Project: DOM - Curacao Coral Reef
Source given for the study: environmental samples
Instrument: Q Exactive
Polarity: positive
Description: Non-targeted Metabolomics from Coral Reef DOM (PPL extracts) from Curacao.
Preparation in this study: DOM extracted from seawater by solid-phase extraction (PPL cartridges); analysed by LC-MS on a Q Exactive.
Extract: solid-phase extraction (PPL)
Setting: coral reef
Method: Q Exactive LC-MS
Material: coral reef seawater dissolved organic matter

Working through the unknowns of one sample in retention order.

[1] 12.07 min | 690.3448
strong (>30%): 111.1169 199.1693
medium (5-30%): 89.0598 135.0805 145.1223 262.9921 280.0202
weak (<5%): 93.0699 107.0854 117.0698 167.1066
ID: Small ions: 145.1223 C8H17O2+, 111.1169 C8H15+, 89.0598 C4H9O2+. Possible markers: 89.0598 (polyethylene glycol unit).

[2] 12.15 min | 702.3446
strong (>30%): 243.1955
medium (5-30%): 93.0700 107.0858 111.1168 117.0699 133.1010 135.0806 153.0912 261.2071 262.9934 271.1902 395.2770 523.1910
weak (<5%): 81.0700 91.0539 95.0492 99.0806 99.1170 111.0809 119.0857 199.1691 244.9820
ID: Small ions: 153.0912 C9H13O2+, 135.0806 C9H11O+, 117.0699 C9H9+. Ranked ion formulas (unconfirmed): C32H52N3O14+ (92% of fragment height).

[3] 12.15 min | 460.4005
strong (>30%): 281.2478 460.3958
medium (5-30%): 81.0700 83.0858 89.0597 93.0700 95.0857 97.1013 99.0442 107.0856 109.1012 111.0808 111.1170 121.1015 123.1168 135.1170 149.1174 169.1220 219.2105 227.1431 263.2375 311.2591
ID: Tentative composition C26H54NO5+. This ion alone may not settle the call. Much of the strong signal is not assigned to this ion.
